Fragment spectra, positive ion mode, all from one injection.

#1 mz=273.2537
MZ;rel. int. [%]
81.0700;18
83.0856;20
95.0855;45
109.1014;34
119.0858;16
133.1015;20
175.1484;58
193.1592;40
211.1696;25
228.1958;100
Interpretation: Mass differences fit C2H7N to 228.1958. Small ions: 109.1014 C8H13+, 95.0855 C7H11+, 83.0856 C6H11+, 81.0700 C6H9+. Formula candidates: C15H33N2O2+ (73% of fragment height). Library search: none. Eluted at 247 s.

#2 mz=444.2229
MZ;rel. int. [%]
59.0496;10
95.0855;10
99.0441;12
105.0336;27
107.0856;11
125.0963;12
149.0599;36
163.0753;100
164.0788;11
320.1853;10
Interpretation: Ion C21H34NO9+, likely [M+NH4]+ of C21H30O9; structure open. Eluted at 254 s.
Peaks: 320.1853 = C18H26NO4+ | 163.0753 = C10H11O2+ | 149.0599 = C9H9O2+ | 125.0963 = C8H13O+ | 107.0856 = C8H11+ | 105.0336 = C7H5O+ | 99.0441 = C5H7O2+ | 95.0855 = C7H11+ | 59.0496 = C3H7O+

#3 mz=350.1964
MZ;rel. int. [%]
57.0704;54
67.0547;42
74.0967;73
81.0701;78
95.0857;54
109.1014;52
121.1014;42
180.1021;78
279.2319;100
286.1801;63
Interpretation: Mass differences fit CH2O2 + H2O to 286.1801. Small ions: 121.1014 C9H13+, 109.1014 C8H13+, 95.0857 C7H11+, 81.0701 C6H9+, 74.0967 C4H12N+, 67.0547 C5H7+, 57.0704 C4H9+. Formula: undetermined. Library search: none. Eluted at 266 s.

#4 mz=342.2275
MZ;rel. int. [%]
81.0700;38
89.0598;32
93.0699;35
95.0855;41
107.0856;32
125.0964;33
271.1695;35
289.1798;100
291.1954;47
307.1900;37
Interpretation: Ion formula probably C18H32NO5+. Eluted at 252 s.
Peaks: 307.1900 = C18H27O4+ (loss of H2O + NH3) | 289.1798 = C18H25O3+ (loss of 2 H2O + NH3) | 271.1695 = C18H23O2+ (loss of H9NO3) | 125.0964 = C8H13O+ | 107.0856 = C8H11+ | 95.0855 = C7H11+ | 93.0699 = C7H9+ | 81.0700 = C6H9+

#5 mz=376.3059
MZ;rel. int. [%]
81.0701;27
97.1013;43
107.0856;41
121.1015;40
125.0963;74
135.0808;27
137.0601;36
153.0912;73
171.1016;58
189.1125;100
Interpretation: Ion formula probably C20H42NO5+. This ion alone may not settle the call. Eluted at 268 s.
Peaks: 189.1125 = C9H17O4+ | 171.1016 = C9H15O3+ | 153.0912 = C9H13O2+ | 137.0601 = C8H9O2+ | 135.0808 = C9H11O+ | 125.0963 = C8H13O+ | 121.1015 = C9H13+ | 107.0856 = C8H11+ | 97.1013 = C7H13+ | 81.0701 = C6H9+

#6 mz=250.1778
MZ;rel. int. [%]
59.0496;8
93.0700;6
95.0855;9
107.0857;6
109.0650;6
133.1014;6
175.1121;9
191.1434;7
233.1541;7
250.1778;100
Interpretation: Ion formula C13H25NNaO2+; adduct and structure open. This ion alone may not settle the call. Eluted at 247 s.
Peaks: 250.1778 = C13H25NNaO2+ (precursor) | 191.1434 = C13H19O+ (loss of H6NNaO) | 133.1014 = C10H13+ | 109.0650 = C7H9O+ | 107.0857 = C8H11+ | 95.0855 = C7H11+ | 93.0700 = C7H9+ | 59.0496 = C3H7O+

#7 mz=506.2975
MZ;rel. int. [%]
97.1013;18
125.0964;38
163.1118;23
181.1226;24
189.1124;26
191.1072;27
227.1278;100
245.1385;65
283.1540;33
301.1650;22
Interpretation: Ion formula probably C24H44NO10+. Eluted at 245 s.
Peaks: 301.1650 = C15H25O6+ | 283.1540 = C15H23O5+ | 245.1385 = C12H21O5+ | 227.1278 = C12H19O4+ | 191.1072 = C12H15O2+ | 189.1124 = C9H17O4+ | 181.1226 = C11H17O2+ | 163.1118 = C11H15O+ | 125.0964 = C8H13O+ | 97.1013 = C7H13+

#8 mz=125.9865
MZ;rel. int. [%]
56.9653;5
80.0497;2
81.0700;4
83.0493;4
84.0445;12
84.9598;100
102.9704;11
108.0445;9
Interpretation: Likely calcium adduct ion: CaC3H4NO2+. Eluted at 263 s.

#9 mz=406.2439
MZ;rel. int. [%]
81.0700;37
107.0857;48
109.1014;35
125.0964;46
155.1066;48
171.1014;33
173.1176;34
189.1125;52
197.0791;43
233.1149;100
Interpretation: Ion formula probably C19H36NO8+. Eluted at 246 s.
Chance of each structure for C19H32O8 [M+NH4]+: 0.39 9-(8-carboxyoctanoyloxymethoxy)-9-oxononanoic acid, O=C(O)CCCCCCCC(=O)OCOC(=O)CCCCCCCC(=O)O | 0.61 not listed
Peaks: 189.1125 = C9H17O4+ | 173.1176 = C9H17O3+ | 171.1014 = C9H15O3+ | 155.1066 = C9H15O2+ | 125.0964 = C8H13O+ | 109.1014 = C8H13+ | 107.0857 = C8H11+ | 81.0700 = C6H9+

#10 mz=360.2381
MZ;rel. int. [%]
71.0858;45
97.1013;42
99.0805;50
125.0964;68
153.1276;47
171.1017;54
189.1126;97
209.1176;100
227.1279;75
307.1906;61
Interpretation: Ion C18H34NO6+, likely [M+NH4]+ of C18H30O6; structure open. Eluted at 268 s.
Peaks: 307.1906 = C18H27O4+ (loss of 2 H2O + NH3) | 227.1279 = C12H19O4+ | 189.1126 = C9H17O4+ | 171.1017 = C9H15O3+ | 153.1276 = C10H17O+ | 125.0964 = C8H13O+ | 99.0805 = C6H11O+ | 97.1013 = C7H13+ | 71.0858 = C5H11+

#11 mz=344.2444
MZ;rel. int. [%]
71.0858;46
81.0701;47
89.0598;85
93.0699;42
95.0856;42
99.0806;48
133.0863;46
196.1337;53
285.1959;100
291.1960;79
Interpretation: Ion formula C18H34NO5+; adduct and structure open. A better scan would help confirm this. Eluted at 263 s.
Peaks: 291.1960 = C18H27O3+ (loss of 2 H2O + NH3) | 196.1337 = C11H18NO2+ | 99.0806 = C6H11O+ | 95.0856 = C7H11+ | 93.0699 = C7H9+ | 81.0701 = C6H9+ | 71.0858 = C5H11+

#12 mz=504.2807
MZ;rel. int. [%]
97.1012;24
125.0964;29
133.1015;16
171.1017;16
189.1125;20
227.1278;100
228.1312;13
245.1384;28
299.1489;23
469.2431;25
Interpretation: Mass differences fit H2O + NH3 to 469.2431. Formula candidates: C24H42NO10+ (92% of fragment height). Top candidate: [M+NH4]+ of C24H38O10. Under C24H42NO10+: assigned ions: 469.2431 C24H37O9+, 299.1489 C15H23O6+, 245.1384 C12H21O5+, 227.1278 C12H19O4+, 189.1125 C9H17O4+, 171.1017 C9H15O3+, 133.1015 C10H13+, 125.0964 C8H13O+, 97.1012 C7H13+. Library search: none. Eluted at 254 s.

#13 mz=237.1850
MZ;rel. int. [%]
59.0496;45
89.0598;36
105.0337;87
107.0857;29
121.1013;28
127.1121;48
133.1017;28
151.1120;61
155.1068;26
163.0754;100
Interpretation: Ion C15H25O2+, likely [M+H]+ of C15H24O2; structure open. Eluted at 260 s.
Peaks: 155.1068 = C9H15O2+ (loss of C6H10) | 151.1120 = C10H15O+ (loss of C5H10O) | 133.1017 = C10H13+ | 127.1121 = C8H15O+ | 121.1013 = C9H13+ | 107.0857 = C8H11+ | 105.0337 = C7H5O+ | 59.0496 = C3H7O+

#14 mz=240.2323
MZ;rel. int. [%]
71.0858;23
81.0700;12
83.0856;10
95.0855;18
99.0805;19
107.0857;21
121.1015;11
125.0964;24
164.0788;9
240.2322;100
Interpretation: Ion formula probably C15H30NO+. Eluted at 255 s.
Peaks: 240.2322 = C15H30NO+ (precursor) | 125.0964 = C8H13O+ | 121.1015 = C9H13+ | 107.0857 = C8H11+ | 99.0805 = C6H11O+ | 95.0855 = C7H11+ | 83.0856 = C6H11+ | 81.0700 = C6H9+ | 71.0858 = C5H11+

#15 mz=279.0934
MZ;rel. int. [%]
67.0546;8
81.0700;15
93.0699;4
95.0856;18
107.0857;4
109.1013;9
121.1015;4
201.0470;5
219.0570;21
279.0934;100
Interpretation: Ion formula C18H16OP+; adduct and structure open. Eluted at 253 s.

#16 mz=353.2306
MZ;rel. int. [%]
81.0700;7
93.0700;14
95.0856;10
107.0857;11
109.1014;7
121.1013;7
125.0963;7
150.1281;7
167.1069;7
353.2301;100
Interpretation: A weak lead: FA 18:1;O3, C18H34O5, [M+Na]+. A better scan would help confirm this. Eluted at 260 s.
Peaks: 353.2301 = C18H34NaO5+ (precursor) | 167.1069 = C10H15O2+ | 125.0963 = C8H13O+ | 121.1013 = C9H13+ | 109.1014 = C8H13+ | 107.0857 = C8H11+ | 95.0856 = C7H11+ | 93.0700 = C7H9+ | 81.0700 = C6H9+

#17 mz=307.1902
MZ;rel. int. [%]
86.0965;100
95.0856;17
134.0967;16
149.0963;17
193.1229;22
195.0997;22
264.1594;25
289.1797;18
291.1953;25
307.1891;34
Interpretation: Mass differences fit H2O to 289.1797. Small ions: 149.0963 C10H13O+, 134.0967 C9H12N+, 95.0856 C7H11+, 86.0965 C5H12N+. Often a marker: 86.0965 (leucine or isoleucine immonium); isomers are possible. Formula: undetermined. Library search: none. Eluted at 251 s.

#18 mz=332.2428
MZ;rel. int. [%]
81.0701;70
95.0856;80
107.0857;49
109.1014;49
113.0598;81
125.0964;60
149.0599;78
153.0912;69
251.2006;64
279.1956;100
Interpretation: [M+NH4]+ of C17H30O5; a weak lead is 5-oxoheptadecanedioic acid, O=C(O)CCCCCCCCCCCC(=O)CCCC(=O)O or something close to it. Class: Fatty Acyls. Eluted at 258 s.
Chance of each structure for C17H30O5 [M+NH4]+: 0.30 9-oxoheptadecanedioic acid, O=C(O)CCCCCCCC(=O)CCCCCCCC(=O)O | 0.04 5-oxoheptadecanedioic acid, O=C(O)CCCCCCCCCCCC(=O)CCCC(=O)O | 0.03 6-oxoheptadecanedioic acid, O=C(O)CCCCCCCCCCC(=O)CCCCC(=O)O | 0.63 not listed
Peaks: 279.1956 = C17H27O3+ (loss of 2 H2O + NH3) | 251.2006 = C16H27O2+ (loss of CH7NO3) | 153.0912 = C9H13O2+ | 149.0599 = C9H9O2+ | 125.0964 = C8H13O+ | 113.0598 = C6H9O2+ | 109.1014 = C8H13+ | 107.0857 = C8H11+ | 95.0856 = C7H11+ | 81.0701 = C6H9+

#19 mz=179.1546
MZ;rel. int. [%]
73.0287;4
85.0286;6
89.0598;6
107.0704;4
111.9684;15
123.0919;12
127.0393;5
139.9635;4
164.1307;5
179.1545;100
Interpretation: Ion formula probably C11H19N2+. Eluted at 263 s.

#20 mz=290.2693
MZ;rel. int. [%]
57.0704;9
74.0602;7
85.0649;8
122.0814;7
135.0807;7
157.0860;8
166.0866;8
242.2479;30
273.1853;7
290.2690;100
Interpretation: Ion formula C16H36NO3+; adduct and structure open. A better scan would help confirm this. Eluted at 262 s.
Chance of each structure for C16H36NO3 [M]+: 0.30 dodecyl-hydroxy-bis(2-hydroxyethyl)azanium, CCCCCCCCCCCC[N+](O)(CCO)CCO | 0.70 not listed
Peaks: 290.2690 = C16H36NO3+ (precursor) | 242.2479 = C15H32NO+ (loss of CH4O2) | 122.0814 = C4H12NO3+ | 85.0649 = C5H9O+ | 74.0602 = C3H8NO+ | 57.0704 = C4H9+

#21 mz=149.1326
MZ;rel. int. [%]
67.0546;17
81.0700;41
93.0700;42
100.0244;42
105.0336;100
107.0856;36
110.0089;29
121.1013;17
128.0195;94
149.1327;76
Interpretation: Ion formula C11H17+; adduct and structure open. Eluted at 249 s.

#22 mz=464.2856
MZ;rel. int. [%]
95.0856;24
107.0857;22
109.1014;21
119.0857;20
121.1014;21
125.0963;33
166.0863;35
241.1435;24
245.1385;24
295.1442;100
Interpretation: Ion formula probably C22H42NO9+. A better scan would help confirm this. Eluted at 253 s.
Peaks: 245.1385 = C12H21O5+ | 241.1435 = C13H21O4+ | 166.0863 = C9H12NO2+ | 125.0963 = C8H13O+ | 121.1014 = C9H13+ | 119.0857 = C9H11+ | 109.1014 = C8H13+ | 107.0857 = C8H11+ | 95.0856 = C7H11+

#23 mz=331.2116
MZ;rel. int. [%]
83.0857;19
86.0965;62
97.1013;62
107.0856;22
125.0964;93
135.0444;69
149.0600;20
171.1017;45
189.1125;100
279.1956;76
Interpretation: Small ions: 171.1017 C9H15O3+, 125.0964 C8H13O+, 107.0856 C8H11+, 97.1013 C7H13+, 86.0965 C5H12N+, 83.0857 C6H11+. Often a marker: 86.0965 (leucine or isoleucine immonium); isomers are possible. Formula: undetermined. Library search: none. Eluted at 264 s.

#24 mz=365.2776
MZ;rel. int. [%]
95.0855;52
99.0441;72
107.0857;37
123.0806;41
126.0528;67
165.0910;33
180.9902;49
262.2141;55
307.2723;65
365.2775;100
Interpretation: [M+Na]+ of C19H38N2O3; a weak lead is Lauramidopropyl betaine, CCCCCCCCCCCC(=O)NCCC[N+](C)(C)CC(=O)[O-] or something close to it. Class: Carboxylic acids and derivatives. Eluted at 256 s.
Chance of each structure for C19H38N2O3 [M+Na]+: 0.58 Lauramidopropyl betaine, CCCCCCCCCCCC(=O)NCCC[N+](C)(C)CC(=O)[O-] | 0.42 not listed
Peaks: 365.2775 = C19H38N2NaO3+ (precursor) | 307.2723 = C17H36N2NaO+ (loss of C2H2O2) | 262.2141 = C15H29NNaO+ | 165.0910 = C10H13O2+ | 126.0528 = C4H9NNaO2+ | 123.0806 = C8H11O+ | 107.0857 = C8H11+ | 99.0441 = C5H7O2+ | 95.0855 = C7H11+

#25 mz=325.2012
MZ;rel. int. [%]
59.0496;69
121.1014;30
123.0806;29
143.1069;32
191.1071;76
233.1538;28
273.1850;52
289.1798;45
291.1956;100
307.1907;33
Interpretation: Ion formula C18H29O5+; adduct and structure open. Eluted at 266 s.
Peaks: 307.1907 = C18H27O4+ (loss of H2O) | 289.1798 = C18H25O3+ (loss of 2 H2O) | 233.1538 = C15H21O2+ (loss of C3H8O3) | 191.1071 = C12H15O2+ | 143.1069 = C8H15O2+ | 123.0806 = C8H11O+ | 121.1014 = C9H13+ | 59.0496 = C3H7O+

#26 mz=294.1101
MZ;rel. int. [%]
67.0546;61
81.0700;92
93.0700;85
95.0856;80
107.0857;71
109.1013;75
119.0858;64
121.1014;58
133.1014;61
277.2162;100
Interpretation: Ion formula C16H17NNaO3+; adduct and structure open. Class: Benzodioxoles. This ion alone may not settle the call. Eluted at 256 s.
Peaks: 133.1014 = C10H13+ | 121.1014 = C9H13+ | 119.0858 = C9H11+ | 109.1013 = C8H13+ | 107.0857 = C8H11+ | 95.0856 = C7H11+ | 93.0700 = C7H9+ | 81.0700 = C6H9+ | 67.0546 = C5H7+

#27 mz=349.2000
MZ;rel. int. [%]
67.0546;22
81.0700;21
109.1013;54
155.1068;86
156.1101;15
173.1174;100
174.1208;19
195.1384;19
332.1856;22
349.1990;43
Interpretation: Ion formula probably C18H30NaO5+. Eluted at 256 s.
Peaks: 349.1990 = C18H30NaO5+ (precursor) | 195.1384 = C12H19O2+ | 173.1174 = C9H17O3+ | 155.1068 = C9H15O2+ | 109.1013 = C8H13+ | 81.0700 = C6H9+ | 67.0546 = C5H7+

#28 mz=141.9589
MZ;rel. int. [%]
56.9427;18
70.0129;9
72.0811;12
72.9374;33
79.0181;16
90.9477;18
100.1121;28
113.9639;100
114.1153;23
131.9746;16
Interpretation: Likely iron adduct ion: FeC3H4NO2+. Eluted at 265 s.

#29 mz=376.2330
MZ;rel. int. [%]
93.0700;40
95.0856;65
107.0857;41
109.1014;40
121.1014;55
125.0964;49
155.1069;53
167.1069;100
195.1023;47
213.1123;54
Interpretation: Ion formula probably C18H34NO7+. Eluted at 262 s.
Peaks: 213.1123 = C11H17O4+ | 195.1023 = C11H15O3+ | 167.1069 = C10H15O2+ | 155.1069 = C9H15O2+ | 125.0964 = C8H13O+ | 121.1014 = C9H13+ | 109.1014 = C8H13+ | 107.0857 = C8H11+ | 95.0856 = C7H11+ | 93.0700 = C7H9+

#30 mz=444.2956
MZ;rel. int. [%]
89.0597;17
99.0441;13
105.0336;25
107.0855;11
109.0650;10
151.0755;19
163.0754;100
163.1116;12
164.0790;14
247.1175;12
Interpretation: Ion C23H42NO7+, likely [M+NH4]+ of C23H38O7; structure open. Eluted at 257 s.
Peaks: 247.1175 = C11H19O6+ | 163.1116 = C11H15O+ | 163.0754 = C10H11O2+ | 151.0755 = C9H11O2+ | 109.0650 = C7H9O+ | 107.0855 = C8H11+ | 105.0336 = C7H5O+ | 99.0441 = C5H7O2+ | 89.0597 = C4H9O2+

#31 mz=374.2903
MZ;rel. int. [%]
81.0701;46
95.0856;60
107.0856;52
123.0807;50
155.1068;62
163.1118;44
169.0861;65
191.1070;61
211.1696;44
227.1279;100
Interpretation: Ion C20H40NO5+, likely [M+NH4]+ of C20H36O5; structure open. A better scan would help confirm this. Eluted at 249 s.
Peaks: 211.1696 = C13H23O2+ | 191.1070 = C12H15O2+ | 169.0861 = C9H13O3+ | 163.1118 = C11H15O+ | 155.1068 = C9H15O2+ | 123.0807 = C8H11O+ | 107.0856 = C8H11+ | 95.0856 = C7H11+ | 81.0701 = C6H9+

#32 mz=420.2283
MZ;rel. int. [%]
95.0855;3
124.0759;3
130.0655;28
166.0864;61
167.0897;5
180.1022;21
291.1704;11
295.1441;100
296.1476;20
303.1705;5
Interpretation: Ion formula probably C25H30N3O3+. Eluted at 253 s.
Peaks: 303.1705 = C17H23N2O3+ | 295.1441 = C18H19N2O2+ | 291.1704 = C16H23N2O3+ | 180.1022 = C10H14NO2+ | 166.0864 = C9H12NO2+ | 130.0655 = C9H8N+

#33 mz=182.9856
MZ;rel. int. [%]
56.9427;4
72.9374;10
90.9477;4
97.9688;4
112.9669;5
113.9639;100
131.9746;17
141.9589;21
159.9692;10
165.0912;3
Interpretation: Likely inorganic or metal-containing ion. Eluted at 266 s.

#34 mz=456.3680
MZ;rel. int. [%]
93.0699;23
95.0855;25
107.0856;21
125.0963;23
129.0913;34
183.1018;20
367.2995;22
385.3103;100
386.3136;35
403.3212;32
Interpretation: [M+NH4]+ of C26H46O5; a weak lead is CC(CCC(O)CCO)C1CCC2C3C(O)CC4CC(O)CCC4(C)C3CC(O)C12C or something close to it. A better scan would help confirm this. Eluted at 250 s.
Peaks: 403.3212 = C26H43O3+ (loss of 2 H2O + NH3) | 385.3103 = C26H41O2+ (loss of H9NO3) | 367.2995 = C26H39O+ (loss of H11NO4) | 183.1018 = C10H15O3+ | 129.0913 = C7H13O2+ | 125.0963 = C8H13O+ | 107.0856 = C8H11+ | 95.0855 = C7H11+ | 93.0699 = C7H9+

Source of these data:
Organism or sample type: Homo sapiens
Mass spectrometer: Q Exactive
Study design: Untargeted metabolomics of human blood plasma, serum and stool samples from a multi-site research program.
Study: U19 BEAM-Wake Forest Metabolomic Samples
